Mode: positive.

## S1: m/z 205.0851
149.0236|100 <C8H5O3+ (C4H8 lost)>
107.0503|66
135.0802|54 <C9H11O+ (C3H2O2 lost)>
121.0281|14 <C7H5O2+ (C5H8O lost)>
163.1104|12
121.0642|6 <C8H9O+ (C4H4O2 lost)>
118.0653|6
77.0387|6 <C6H5+>
133.0802|5
-> Ion formula C12H13O3+; adduct and structure open. This scan alone may not settle the call. Estimated probability 0.96. tR 59 s.
Possible structures for C12H14O4 [M+H-H2O]+ (probability): Monobutyl phthalate, CCCCOC(=O)c1ccccc1C(=O)O, p=30%; other, p=70%

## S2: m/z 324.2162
324.2160|100 <C18H30NO4+ (precursor)>
149.0239|50 <C8H5O3+>
279.1584|49 <C16H23O4+ (C2H7N lost)>
195.0653|19 <C10H11O4+>
149.0588|13 <C9H9O2+>
307.1855|13
307.1994|10
289.1572|10
279.0939|10
205.0895|8
105.0373|7
113.0552|7
307.2557|6
88.1102|5
-> Tentative composition C18H30NO4+. Likely class: Benzene and substituted derivatives. Estimated probability 0.82. tR 60 s.

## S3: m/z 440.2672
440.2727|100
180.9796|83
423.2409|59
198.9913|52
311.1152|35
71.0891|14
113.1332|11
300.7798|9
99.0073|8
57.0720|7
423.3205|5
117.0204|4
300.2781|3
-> Neutral losses: NH3 to 423.2409. Fragments with one fitting formula: 113.1332 C8H17+, 99.0073 C4H3O3+. Tentative formulas, best first: C20H42NO7S+ (score 0.47, explains 66%); C24H39KN3O2+ (score 0.11, explains 66%); C23H39ClN3O3+ (score 0.10, explains 69%). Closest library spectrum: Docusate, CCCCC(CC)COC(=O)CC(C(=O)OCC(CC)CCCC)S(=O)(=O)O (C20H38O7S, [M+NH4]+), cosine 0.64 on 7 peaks; too weak to name it. tR 61 s.

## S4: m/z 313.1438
149.0227|100 <C8H5O3+>
91.0545|77 <C7H7+>
313.1418|47 <C19H21O4+ (precursor)>
205.0848|31 <C12H13O3+>
239.0691|5 <C15H11O3+ (C4H10O lost)>
-> [M+H]+ of C19H20O4; probably Benzyl butyl phthalate, CCCCOC(=O)c1ccccc1C(=O)OCc1ccccc1 or a near isomer. Likely class: Benzene and substituted derivatives. Estimated probability 0.72. tR 62 s.
Possible structures for C19H20O4 [M+H]+ (probability): Benzyl butyl phthalate, CCCCOC(=O)c1ccccc1C(=O)OCc1ccccc1, p=72%; other, p=28%

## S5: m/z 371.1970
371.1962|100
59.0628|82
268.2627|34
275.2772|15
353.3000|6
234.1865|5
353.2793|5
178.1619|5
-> Ion formula C21H27N2O4+; adduct and structure open. Another ion of the same compound would help confirm this. tR 63 s.

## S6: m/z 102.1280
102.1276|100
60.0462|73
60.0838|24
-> Tentative composition C6H16N+. tR 64 s.

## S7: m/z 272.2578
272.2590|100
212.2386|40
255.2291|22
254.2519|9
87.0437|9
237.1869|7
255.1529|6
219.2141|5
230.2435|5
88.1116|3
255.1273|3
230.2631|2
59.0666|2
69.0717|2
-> Ion formula C16H34NO2+; adduct and structure open. This scan alone may not settle the call. tR 80 s.

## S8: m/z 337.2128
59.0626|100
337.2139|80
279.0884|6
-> Tentative composition C18H34KO3+. Another ion of the same compound would help confirm this. Much of the strong signal is not assigned to this ion. tR 83 s.

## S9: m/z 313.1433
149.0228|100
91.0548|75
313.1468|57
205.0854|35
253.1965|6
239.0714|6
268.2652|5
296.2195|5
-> Tentative formulas, best first: C19H21O4+ (score 0.88, explains 52%). Top candidate: [M+H]+ of C19H20O4. Assuming C19H21O4+: assigned ions: 239.0714 C15H11O3+, 205.0854 C12H13O3+, 149.0228 C8H5O3+, 91.0548 C7H7+. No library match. tR 93 s.

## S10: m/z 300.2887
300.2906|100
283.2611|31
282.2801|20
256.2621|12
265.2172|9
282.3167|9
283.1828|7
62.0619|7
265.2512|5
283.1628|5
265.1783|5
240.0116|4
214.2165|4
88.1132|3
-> Ion formula C18H38NO2+; adduct and structure open. tR 139 s.

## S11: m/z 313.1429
149.0234|100 <C8H5O3+>
91.0551|79 <C7H7+>
313.1440|52 <C19H21O4+ (precursor)>
205.0858|29 <C12H13O3+>
295.1893|16
239.0783|9
-> Tentative composition C19H21O4+. Another ion of the same compound would help confirm this. Estimated probability 0.68. tR 139 s.

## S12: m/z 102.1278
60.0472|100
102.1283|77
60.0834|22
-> Tentative composition C6H16N+. tR 148 s.

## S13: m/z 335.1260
335.1257|100 <C21H19O4+ (precursor)>
149.0238|8 <C8H5O3+>
237.0924|2 <C16H13O2+ (C5H6O2 lost)>
317.2987|1
256.9684|1
-> Tentative composition C21H19O4+. Estimated probability 0.51. tR 172 s.

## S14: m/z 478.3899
478.3877|100 <C29H52NO4+ (precursor)>
88.1118|87 <C5H14N+>
256.2959|11
416.9138|6
167.9953|6
430.2014|5
-> Ion formula C29H52NO4+; adduct and structure open. This scan alone may not settle the call. Estimated probability 0.91. tR 177 s.

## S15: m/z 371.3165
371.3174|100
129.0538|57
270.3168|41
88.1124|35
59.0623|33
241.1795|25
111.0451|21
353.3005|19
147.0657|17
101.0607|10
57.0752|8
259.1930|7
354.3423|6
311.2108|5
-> C22H43O4+; most likely C22H42O4 as [M+H]+. No structure assigned. tR 203 s.

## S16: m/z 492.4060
102.1275|100
492.4059|75 <C30H54NO4+ (precursor)>
432.2590|11
475.3104|10
363.1721|9
457.3363|7
391.2874|7
433.2672|6
307.1382|6
149.0223|5 <C8H5O3+>
475.3227|4
-> Tentative composition C30H54NO4+. This scan alone may not settle the call. Estimated probability 0.79. tR 203 s.

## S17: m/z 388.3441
371.3145|100 <C22H43O4+ (NH3 lost)>
129.0538|40 <C6H9O3+>
388.3442|36 <C22H46NO4+ (precursor)>
147.0643|14 <C6H11O4+>
259.1901|13 <C14H27O4+>
111.0437|11 <C6H7O2+>
353.2935|9
101.0587|8 <C5H9O2+>
371.2274|6
241.1894|6
371.2170|5
309.2794|4 <C20H37O2+ (C2H9NO2 lost)>
-> [M+NH4]+ of C22H42O4, probably Di(2-ethylhexyl) adipate, CCCCC(CC)COC(=O)CCCCC(=O)OCC(CC)CCCC. Estimated probability 0.83. tR 205 s.
Possible structures for C22H42O4 [M+NH4]+ (probability): Di(2-ethylhexyl) adipate, CCCCC(CC)COC(=O)CCCCC(=O)OCC(CC)CCCC, p=83%; Dioctyl adipate, CCCCCCCCOC(=O)CCCCC(=O)OCCCCCCCC, p=7%; other, p=10%

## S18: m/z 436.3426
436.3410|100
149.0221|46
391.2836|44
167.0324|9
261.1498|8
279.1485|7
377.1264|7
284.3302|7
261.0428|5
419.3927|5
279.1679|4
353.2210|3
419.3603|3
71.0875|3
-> Tentative composition C26H46NO4+. This scan alone may not settle the call. tR 226 s.

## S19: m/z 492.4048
102.1280|100 <C6H16N+>
492.4019|97 <C30H54NO4+ (precursor)>
475.2960|9
411.1001|5
-> Tentative composition C30H54NO4+. This scan alone may not settle the call. Estimated probability 0.71. tR 227 s.

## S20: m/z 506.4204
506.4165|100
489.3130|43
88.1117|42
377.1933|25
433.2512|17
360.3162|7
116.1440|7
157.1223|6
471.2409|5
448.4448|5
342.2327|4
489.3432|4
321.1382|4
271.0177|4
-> Fragments with one fitting formula: 116.1440 C7H18N+, 88.1117 C5H14N+. No formula scored well. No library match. tR 268 s.

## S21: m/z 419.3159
419.3165|100 <C26H43O4+ (precursor)>
149.0236|80 <C8H5O3+>
275.1616|16
127.1477|12 <C9H19+>
71.0863|12 <C5H11+>
293.1791|11
85.1013|8 <C6H13+>
167.0345|6 <C8H7O4+>
57.0727|5
360.3231|3
-> [M+H]+ of C26H42O4; probably Diisononyl phthalate, CC(C)CCCCCCOC(=O)c1ccccc1C(=O)OCCCCCCC(C)C or a near isomer. Likely class: Benzene and substituted derivatives. Estimated probability 0.76. tR 273 s.
Possible structures for C26H42O4 [M+H]+ (probability): Diisononyl phthalate, CC(C)CCCCCCOC(=O)c1ccccc1C(=O)OCCCCCCC(C)C, p=76%; Bis(3,5,5-trimethylhexyl) phthalate, CC(CCOC(=O)c1ccccc1C(=O)OCCC(C)CC(C)(C)C)CC(C)(C)C, p=8%; other, p=16%

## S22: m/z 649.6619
312.3264|100 <C20H42NO+>
649.6552|20 <C42H85N2O2+ (precursor)>
338.3358|8
270.3121|7
284.3360|5
-> [M+H]+ of C42H84N2O2; probably N-[1-(icosanoylamino)ethyl]icosanamide, CCCCCCCCCCCCCCCCCCCC(=O)NC(C)NC(=O)CCCCCCCCCCCCCCCCCCC or a near isomer. Estimated probability 0.72. tR 283 s.
Possible structures for C42H84N2O2 [M+H]+ (probability): N-[1-(icosanoylamino)ethyl]icosanamide, CCCCCCCCCCCCCCCCCCCC(=O)NC(C)NC(=O)CCCCCCCCCCCCCCCCCCC, p=72%; other, p=28%

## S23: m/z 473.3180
473.3178|100 <C29H46O3P+ (precursor)>
361.1925|67 <C21H30O3P+>
417.2553|43 <C25H38O3P+ (C4H8 lost)>
305.1295|22 <C17H22O3P+>
249.0681|12
413.2624|4
-> Tentative composition C29H46O3P+. Likely class: Benzene and substituted derivatives. Estimated probability 0.72. tR 288 s.
Possible structures for C29H45O3P [M+H]+ (probability): CC(C)(C)c1ccc(OP(C)(=O)Oc2ccc(C(C)(C)C)cc2C(C)(C)C)c(C(C)(C)C)c1, p=30%; bis(2,4-ditert-butylphenyl) methyl phosphite, COP(Oc1ccc(C(C)(C)C)cc1C(C)(C)C)Oc1ccc(C(C)(C)C)cc1C(C)(C)C, p=11%; Cc1cc(C(C)(C)C)c(OP(O)Oc2ccc(C(C)(C)C)cc2C(C)(C)C)c(C(C)(C)C)c1, p=4%; Cc1cc(C(C)(C)C)cc(C(C)(C)C)c1OP(O)Oc1ccc(C(C)(C)C)cc1C(C)(C)C, p=3%; other, p=52%

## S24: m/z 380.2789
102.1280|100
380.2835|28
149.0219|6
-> Fragments with one fitting formula: 102.1280 C6H16N+. Tentative formulas, best first: C22H38NO4+ (score 0.68, explains 54%). Top candidate: [M+H]+ of C22H37NO4. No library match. tR 295 s.

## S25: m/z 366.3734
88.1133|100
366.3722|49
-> Ion formula C24H48NO+; adduct and structure open. This scan alone may not settle the call. tR 325 s.

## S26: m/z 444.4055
427.3787|100 <C26H51O4+ (NH3 lost)>
185.1165|75 <C10H17O3+>
444.4071|23 <C26H54NO4+ (precursor)>
315.2570|17
297.2425|10
139.1103|9
121.1023|7
203.1239|5
-> Tentative composition C26H54NO4+. Another ion of the same compound would help confirm this. Estimated probability 0.88. tR 328 s.

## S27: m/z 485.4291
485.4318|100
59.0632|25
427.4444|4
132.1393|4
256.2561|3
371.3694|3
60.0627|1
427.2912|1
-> Tentative composition C28H57N2O4+. Another ion of the same compound would help confirm this. tR 341 s.

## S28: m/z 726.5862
708.5786|100 <C42H78NO7+ (H2O lost)>
726.5898|57 <C42H80NO8+ (precursor)>
546.5237|46 <C36H68NO2+>
262.2538|30 <C18H32N+>
528.5129|13 <C36H66NO+>
564.5338|6 <C36H70NO3+>
-> Tentatively the lipid HexCer 36:2;O2 (C42H79NO8, [M+H]+). Estimated probability 0.63. tR 379 s.

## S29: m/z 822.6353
822.6398|100 <C48H89NO7P+ (precursor)>
764.6049|97 <C46H85O6P+•>
184.0737|19 <C5H15NO4P+>
763.6075|12
-> Likely the lipid PC O-40:5 (C48H88NO7P, [M+H]+). Estimated probability 0.77. tR 431 s.

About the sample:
Organism or sample type: Mus musculus
Material: dorsal root ganglia
Treatment: control diet
Time: 24 weeks of age
Strain: C57BL/6
Data set: Metabolomics Workbench ST000676 - GNPS - Effect of high fat diet and streptozotocin treatment on neuropathy
Keywords: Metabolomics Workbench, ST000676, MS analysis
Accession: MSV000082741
